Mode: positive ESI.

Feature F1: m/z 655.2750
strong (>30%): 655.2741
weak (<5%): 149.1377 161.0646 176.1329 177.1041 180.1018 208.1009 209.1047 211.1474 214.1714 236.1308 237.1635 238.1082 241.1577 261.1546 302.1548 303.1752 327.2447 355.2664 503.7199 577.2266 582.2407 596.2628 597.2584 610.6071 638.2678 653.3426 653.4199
Tentative composition C36H39N4O8+. A better scan would help confirm this. Confidence 0.80. tR 2.6 min.
Annotated peaks: 177.1041 C10H13N2O+ | 180.1018 C10H14NO2+ | 211.1474 C16H19+ | 237.1635 C18H21+ | 238.1082 C12H16NO4+ | 261.1546 C10H21N4O4+ | 303.1752 C22H23O+ | 327.2447 C21H31N2O+ | 597.2584 C35H37N2O7+ | 655.2741 precursor

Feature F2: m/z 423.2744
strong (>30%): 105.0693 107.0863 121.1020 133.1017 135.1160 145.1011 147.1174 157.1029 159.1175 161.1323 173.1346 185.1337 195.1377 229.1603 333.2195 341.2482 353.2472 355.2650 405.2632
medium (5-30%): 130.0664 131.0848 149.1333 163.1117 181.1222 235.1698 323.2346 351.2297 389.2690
Tentative composition C24H39O6+. Confidence 0.78. tR 2.6 min.
Annotated peaks: 105.0693 C8H9+ | 107.0863 C8H11+ | 121.1020 C9H13+ | 131.0848 C10H11+ | 133.1017 C10H13+ | 135.1160 C10H15+ | 145.1011 C11H13+ | 147.1174 C11H15+ | 149.1333 C11H17+ | 157.1029 C12H13+ | 159.1175 C12H15+ | 161.1323 C12H17+ | 163.1117 C11H15O+ | 173.1346 C13H17+ | 181.1222 C11H17O2+ | 185.1337 C14H17+ | 195.1377 C12H19O2+ | 229.1603 C16H21O+ | 235.1698 C15H23O2+ | 323.2346 C23H31O+ | 333.2195 C24H29O+ | 341.2482 C23H33O2+ | 351.2297 C24H31O2+ | 405.2632 C24H37O5+

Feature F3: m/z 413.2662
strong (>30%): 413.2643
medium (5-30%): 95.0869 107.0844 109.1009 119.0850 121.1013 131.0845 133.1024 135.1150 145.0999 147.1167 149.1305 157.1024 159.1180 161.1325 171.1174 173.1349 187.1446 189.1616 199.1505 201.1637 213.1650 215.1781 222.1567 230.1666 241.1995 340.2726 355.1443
Tentative composition C24H38NaO4+. A better scan would help confirm this. Confidence 0.83. tR 2.8 min.
Candidates for C24H38O4 [M+Na]+, with the chance of each: Apocholic acid, CC(CCC(=O)O)C1CCC2=C3CCC4CC(O)CCC4(C)C3CC(O)C21C, p=26% | something else, p=74%
Annotated peaks: 95.0869 C7H11+ | 121.1013 C9H13+ | 133.1024 C10H13+ | 147.1167 C11H15+ | 157.1024 C12H13+ | 159.1180 C12H15+ | 161.1325 C12H17+ | 171.1174 C13H15+ | 173.1349 C13H17+ | 199.1505 C15H19+ | 213.1650 C16H21+ | 413.2643 precursor

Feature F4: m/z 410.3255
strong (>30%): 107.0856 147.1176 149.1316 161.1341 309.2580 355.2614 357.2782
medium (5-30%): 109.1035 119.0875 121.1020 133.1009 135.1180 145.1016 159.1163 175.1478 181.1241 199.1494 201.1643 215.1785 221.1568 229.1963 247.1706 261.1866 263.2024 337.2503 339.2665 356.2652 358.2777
Likely Deoxycholic acid, CC(CCC(=O)O)C1CCC2C3CCC4CC(O)CCC4(C)C3CC(O)C12C or a close isomer (C24H40O4, [M+NH4]+). Confidence 0.87. tR 2.9 min.
Candidates for C24H40O4 [M+NH4]+, with the chance of each: Deoxycholic acid, CC(CCC(=O)O)C1CCC2C3CCC4CC(O)CCC4(C)C3CC(O)C12C, p=14% | Hyodeoxycholic acid, CC(CCC(=O)O)C1CCC2C3CC(O)C4CC(O)CCC4(C)C3CCC12C, p=11% | ChenoDeoxyCholic acid, CC(CCC(=O)O)C1CCC2C3C(O)CC4CC(O)CCC4(C)C3CCC12C, p=7% | CC1CCC2(C)C(C1)CC(O)C1C3CCC(C(C)CCC(=O)O)C3C(O)CC12, p=6% | CC(CCC(=O)O)C1CCC2C3CCC4CC(O)CCC4(C)C3C(O)CC12C, p=4% | something else, p=58%
Annotated peaks: 107.0856 C8H11+ | 119.0875 C9H11+ | 121.1020 C9H13+ | 133.1009 C10H13+ | 135.1180 C10H15+ | 145.1016 C11H13+ | 147.1176 C11H15+ | 149.1316 C11H17+ | 159.1163 C12H15+ | 161.1341 C12H17+ | 175.1478 C13H19+ | 181.1241 C11H17O2+ | 199.1494 C15H19+ | 201.1643 C15H21+ | 215.1785 C16H23+ | 263.2024 C17H27O2+ | 309.2580 C23H33+ | 339.2665 C24H35O+ | 357.2782 C24H37O2+ | 358.2777 C23H36NO2+

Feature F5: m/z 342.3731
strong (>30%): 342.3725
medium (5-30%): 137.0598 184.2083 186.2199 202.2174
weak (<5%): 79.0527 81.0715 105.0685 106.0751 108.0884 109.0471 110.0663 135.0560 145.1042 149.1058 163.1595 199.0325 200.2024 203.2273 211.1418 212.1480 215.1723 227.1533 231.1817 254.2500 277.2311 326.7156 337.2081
Tentative composition C22H48NO+. tR 3.3 min.

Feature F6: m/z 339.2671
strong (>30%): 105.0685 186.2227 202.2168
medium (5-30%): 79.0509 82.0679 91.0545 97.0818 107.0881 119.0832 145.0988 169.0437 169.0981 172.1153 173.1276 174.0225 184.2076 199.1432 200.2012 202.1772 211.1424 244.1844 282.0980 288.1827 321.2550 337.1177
Precursor loses H2O to 321.2550. Candidate ion formulas, none certain: C19H35N2O3+ (score 0.17, explains 65%). tR 3.3 min.

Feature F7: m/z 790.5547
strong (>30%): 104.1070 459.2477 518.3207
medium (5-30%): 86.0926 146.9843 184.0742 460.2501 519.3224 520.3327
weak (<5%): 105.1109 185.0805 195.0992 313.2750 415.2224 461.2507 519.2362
Tentative composition C42H81NO10P+. A better scan would help confirm this. Confidence 0.63. tR 3.7 min.
Annotated peaks: 104.1070 C5H14NO+ | 146.9843 C4H4O4P+ | 313.2750 C19H37O3+ | 518.3207 C26H49NO7P+

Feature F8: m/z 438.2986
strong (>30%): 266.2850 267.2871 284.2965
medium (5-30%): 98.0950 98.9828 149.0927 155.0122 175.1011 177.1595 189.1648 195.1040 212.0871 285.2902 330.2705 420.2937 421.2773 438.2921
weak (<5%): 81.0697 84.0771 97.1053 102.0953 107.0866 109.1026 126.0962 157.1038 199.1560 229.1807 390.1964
Ion C21H45NO6P+, likely [M+H]+ of C21H44NO6P; structure open. Confidence 0.77. tR 3.7 min.
Annotated peaks: 81.0697 C6H9+ | 98.0950 C6H12N+ | 98.9828 H4O4P+ | 107.0866 C8H11+ | 109.1026 C8H13+ | 189.1648 C14H21+ | 229.1807 C13H25O3+ | 266.2850 C18H36N+ | 284.2965 C18H38NO+

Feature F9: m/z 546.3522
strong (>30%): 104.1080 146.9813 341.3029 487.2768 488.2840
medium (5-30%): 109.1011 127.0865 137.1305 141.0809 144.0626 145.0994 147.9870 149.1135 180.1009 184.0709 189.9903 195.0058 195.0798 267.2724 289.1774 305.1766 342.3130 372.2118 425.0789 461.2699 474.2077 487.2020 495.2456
A weak lead: LPC 18:0, C26H54NO7P, [M+Na]+. Confidence 0.50. tR 4.2 min.
Annotated peaks: 104.1080 C5H14NO+ | 109.1011 C8H13+ | 144.0626 C4H11NNaO3+ | 146.9813 C2H5NaO4P+ | 341.3029 C21H41O3+ | 461.2699 C21H43NaO7P+ | 487.2768 C23H45NaO7P+

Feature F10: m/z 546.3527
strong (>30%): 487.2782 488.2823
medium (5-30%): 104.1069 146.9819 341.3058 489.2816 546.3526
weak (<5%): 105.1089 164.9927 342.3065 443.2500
A weak lead: LPC 18:0, C26H54NO7P, [M+Na]+. Confidence 0.54. tR 4.3 min.
Annotated peaks: 104.1069 C5H14NO+ | 146.9819 C2H5NaO4P+ | 341.3058 C21H41O3+ | 487.2782 C23H45NaO7P+ | 546.3526 precursor

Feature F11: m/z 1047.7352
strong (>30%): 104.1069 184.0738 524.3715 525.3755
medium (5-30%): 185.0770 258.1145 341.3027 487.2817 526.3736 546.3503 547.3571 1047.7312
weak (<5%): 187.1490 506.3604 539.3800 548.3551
Composition C52H109N2O14P2+; not identified further. Much of the strong signal is not assigned to this ion. tR 4.3 min.

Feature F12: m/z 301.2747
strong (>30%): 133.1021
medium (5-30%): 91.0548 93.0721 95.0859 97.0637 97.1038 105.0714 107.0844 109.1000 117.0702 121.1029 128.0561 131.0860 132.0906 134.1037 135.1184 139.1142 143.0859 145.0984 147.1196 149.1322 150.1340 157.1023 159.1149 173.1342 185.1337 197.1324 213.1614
Ion C18H37O3+, likely [M+H]+ of C18H36O3; structure open. Confidence 0.78. tR 4.5 min.
Candidates for C18H36O3 [M+H]+, with the chance of each: 8-hydroxyoctadecanoic acid, CCCCCCCCCCC(O)CCCCCCC(=O)O, p=15% | 7-hydroxyoctadecanoic acid, CCCCCCCCCCCC(O)CCCCCC(=O)O, p=12% | 9-hydroxy-octadecanoate, CCCCCCCCCC(O)CCCCCCCC(=O)O, p=10% | 10(S)-Hydroxyoctadecanoic acid, CCCCCCCCC(O)CCCCCCCCC(=O)O, p=6% | something else, p=57%
Annotated peaks: 91.0548 C7H7+ | 95.0859 C7H11+ | 97.0637 C6H9O+ | 105.0714 C8H9+ | 107.0844 C8H11+ | 109.1000 C8H13+ | 121.1029 C9H13+ | 133.1021 C10H13+ | 135.1184 C10H15+ | 149.1322 C11H17+

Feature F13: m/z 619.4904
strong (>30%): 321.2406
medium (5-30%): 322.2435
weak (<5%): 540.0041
Tentative composition C36H68NaO6+. Confidence 0.82. tR 4.7 min.

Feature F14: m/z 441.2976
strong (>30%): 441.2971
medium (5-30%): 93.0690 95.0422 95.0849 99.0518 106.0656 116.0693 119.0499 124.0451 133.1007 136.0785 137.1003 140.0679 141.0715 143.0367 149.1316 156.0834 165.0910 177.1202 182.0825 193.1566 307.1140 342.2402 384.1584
Composition C26H42NaO4+; not identified further. This ion alone may not settle the call. tR 4.8 min.

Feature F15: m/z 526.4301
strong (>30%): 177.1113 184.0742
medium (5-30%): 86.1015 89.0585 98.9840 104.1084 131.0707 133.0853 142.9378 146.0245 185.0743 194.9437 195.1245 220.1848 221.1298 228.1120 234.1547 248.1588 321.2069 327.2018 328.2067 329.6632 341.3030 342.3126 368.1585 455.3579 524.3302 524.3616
Fragments with one fitting formula: 104.1084 C5H14NO+, 89.0585 C4H9O2+. tR 4.9 min.

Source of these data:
Species: Mus musculus
MS platform: impact
Material: feces
Genotype: ApoE knockout
Data set: ApoE-Knockout Mice Hypoxia Antibiotics
